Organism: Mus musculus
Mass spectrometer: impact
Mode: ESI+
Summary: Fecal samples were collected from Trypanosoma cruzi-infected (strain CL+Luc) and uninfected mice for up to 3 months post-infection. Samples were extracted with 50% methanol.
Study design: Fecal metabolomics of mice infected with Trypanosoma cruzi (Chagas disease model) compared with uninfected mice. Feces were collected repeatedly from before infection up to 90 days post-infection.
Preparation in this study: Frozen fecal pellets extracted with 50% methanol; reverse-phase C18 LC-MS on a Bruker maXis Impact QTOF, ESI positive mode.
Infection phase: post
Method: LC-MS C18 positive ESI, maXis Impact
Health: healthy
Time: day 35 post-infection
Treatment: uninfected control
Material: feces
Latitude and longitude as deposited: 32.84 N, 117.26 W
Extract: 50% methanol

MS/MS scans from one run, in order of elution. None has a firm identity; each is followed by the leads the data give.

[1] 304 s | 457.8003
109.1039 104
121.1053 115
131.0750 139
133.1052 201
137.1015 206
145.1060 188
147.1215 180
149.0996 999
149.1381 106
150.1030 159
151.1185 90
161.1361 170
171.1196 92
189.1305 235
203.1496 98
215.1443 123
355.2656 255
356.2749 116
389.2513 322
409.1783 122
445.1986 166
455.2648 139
Unknown.

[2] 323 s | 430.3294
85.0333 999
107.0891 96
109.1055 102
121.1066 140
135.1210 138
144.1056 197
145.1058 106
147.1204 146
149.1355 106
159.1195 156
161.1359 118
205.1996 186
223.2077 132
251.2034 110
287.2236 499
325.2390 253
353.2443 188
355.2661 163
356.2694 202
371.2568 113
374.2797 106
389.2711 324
Precursor loses C3H9N to 371.2568.

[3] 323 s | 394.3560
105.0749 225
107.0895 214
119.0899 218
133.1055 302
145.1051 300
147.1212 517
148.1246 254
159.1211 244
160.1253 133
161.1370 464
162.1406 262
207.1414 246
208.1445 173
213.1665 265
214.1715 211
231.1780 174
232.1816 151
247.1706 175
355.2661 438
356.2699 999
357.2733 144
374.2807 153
Tentative composition C21H48NO5+. This spectrum alone may not be enough to confirm it. Much of the strong signal is not assigned to this ion.

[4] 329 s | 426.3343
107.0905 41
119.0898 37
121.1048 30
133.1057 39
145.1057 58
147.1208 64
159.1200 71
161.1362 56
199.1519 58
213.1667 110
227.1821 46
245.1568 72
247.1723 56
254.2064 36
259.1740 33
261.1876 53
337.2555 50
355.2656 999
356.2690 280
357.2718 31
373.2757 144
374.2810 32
Candidate ion formulas, none certain: C23H44N3O4+ (49% of fragment height).

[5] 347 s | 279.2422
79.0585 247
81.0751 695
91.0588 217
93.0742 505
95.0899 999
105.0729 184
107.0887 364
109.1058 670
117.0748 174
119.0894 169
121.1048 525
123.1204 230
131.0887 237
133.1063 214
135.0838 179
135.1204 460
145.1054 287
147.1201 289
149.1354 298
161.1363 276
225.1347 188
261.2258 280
No annotation.

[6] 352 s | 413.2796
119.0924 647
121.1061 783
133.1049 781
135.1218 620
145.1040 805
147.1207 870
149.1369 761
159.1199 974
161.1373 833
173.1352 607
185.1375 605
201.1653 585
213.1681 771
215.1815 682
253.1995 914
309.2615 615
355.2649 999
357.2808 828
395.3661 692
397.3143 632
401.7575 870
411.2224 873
Tentative composition C25H37N2O3+.

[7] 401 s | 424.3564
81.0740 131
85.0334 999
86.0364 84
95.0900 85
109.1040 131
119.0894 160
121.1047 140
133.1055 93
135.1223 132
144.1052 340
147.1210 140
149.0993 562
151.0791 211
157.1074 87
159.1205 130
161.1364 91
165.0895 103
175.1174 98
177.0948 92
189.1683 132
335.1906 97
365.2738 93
Not annotated.

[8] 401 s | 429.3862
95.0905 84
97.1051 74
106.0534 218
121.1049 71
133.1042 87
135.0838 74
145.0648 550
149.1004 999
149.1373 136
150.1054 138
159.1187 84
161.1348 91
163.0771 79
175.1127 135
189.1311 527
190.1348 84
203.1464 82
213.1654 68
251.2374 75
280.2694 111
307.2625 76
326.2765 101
By mass alone: 159.1187 C12H15+. Candidate ion formulas, none certain: C25H53N2OS+ (77% of fragment height).

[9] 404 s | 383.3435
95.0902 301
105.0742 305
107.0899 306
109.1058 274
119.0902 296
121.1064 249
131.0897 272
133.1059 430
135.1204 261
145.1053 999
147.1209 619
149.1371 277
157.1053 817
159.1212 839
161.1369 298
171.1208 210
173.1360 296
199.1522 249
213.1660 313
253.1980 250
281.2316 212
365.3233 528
Tentative composition C26H43N2+. This spectrum alone may not be enough to confirm it. Much of the strong signal is not assigned to this ion.

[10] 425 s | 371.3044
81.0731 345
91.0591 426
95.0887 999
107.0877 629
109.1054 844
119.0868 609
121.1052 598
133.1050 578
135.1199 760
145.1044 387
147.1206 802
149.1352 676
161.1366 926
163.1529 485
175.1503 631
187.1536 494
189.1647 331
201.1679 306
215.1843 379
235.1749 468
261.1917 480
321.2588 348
By mass alone: 119.0868 C9H11+, 107.0877 C8H11+.

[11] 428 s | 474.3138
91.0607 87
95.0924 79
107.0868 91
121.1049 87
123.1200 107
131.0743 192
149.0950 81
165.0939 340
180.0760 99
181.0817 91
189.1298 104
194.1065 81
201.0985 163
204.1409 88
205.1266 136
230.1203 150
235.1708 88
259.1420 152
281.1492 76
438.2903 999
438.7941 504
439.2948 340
Precursor loses 2 H2O to 438.2903. By mass alone: 107.0868 C8H11+.

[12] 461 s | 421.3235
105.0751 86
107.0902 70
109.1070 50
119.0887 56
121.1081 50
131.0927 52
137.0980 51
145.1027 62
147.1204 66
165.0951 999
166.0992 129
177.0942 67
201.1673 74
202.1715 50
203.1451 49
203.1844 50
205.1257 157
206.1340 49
By mass alone: 145.1027 C11H13+, 137.0980 C9H13O+.

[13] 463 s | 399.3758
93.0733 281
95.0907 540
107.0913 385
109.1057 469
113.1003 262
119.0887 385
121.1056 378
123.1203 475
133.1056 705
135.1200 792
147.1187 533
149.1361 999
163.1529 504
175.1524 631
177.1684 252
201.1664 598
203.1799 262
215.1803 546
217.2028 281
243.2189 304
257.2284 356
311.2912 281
Tentative composition C27H47N2+. A better scan would help confirm this.

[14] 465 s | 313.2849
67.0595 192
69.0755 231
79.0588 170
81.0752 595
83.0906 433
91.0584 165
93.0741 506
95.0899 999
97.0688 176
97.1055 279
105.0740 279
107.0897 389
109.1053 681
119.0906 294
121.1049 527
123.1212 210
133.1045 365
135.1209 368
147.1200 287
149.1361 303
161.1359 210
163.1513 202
Tentative composition C18H37N2O2+. A better scan would help confirm this. Much of the strong signal is not assigned to this ion.

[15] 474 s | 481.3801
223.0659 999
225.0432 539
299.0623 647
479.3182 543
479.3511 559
Reads as siloxane background ion.

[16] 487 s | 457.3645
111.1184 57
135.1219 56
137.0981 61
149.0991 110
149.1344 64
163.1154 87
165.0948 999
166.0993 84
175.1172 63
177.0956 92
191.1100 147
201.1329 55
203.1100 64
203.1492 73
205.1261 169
By mass alone: 149.1344 C11H17+, 137.0981 C9H13O+, 111.1184 C8H15+.

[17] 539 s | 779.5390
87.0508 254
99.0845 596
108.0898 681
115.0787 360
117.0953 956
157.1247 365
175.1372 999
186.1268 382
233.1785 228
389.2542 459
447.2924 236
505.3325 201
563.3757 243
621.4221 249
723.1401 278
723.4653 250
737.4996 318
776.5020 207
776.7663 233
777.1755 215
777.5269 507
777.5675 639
By mass alone: 157.1247 C9H17O2+.

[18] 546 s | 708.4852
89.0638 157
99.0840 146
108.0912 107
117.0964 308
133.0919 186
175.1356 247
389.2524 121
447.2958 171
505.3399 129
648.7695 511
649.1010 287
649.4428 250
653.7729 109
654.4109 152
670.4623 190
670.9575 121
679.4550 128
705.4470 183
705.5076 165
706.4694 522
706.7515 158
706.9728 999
No confident match or formula.

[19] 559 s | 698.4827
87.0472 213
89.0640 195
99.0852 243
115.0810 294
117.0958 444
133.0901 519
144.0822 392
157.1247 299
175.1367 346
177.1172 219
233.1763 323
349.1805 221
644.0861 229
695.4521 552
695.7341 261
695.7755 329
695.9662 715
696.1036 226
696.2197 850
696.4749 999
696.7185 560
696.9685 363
By mass alone: 157.1247 C9H17O2+, 144.0822 C10H10N+.

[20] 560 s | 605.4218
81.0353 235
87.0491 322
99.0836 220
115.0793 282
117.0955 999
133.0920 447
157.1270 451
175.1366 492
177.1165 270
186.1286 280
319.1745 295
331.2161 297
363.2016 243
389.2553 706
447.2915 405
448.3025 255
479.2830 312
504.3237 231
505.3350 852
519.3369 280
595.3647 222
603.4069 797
By mass alone: 81.0353 C5H5O+.

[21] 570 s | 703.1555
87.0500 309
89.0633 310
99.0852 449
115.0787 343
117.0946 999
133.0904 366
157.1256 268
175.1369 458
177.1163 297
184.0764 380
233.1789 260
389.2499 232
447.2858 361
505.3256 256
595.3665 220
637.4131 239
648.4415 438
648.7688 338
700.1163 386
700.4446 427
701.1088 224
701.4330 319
Reads as siloxane background ion. A better scan would help confirm this.

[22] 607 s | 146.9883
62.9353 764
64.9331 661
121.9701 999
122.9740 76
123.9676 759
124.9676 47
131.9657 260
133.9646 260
Reads as inorganic or metal-containing ion.
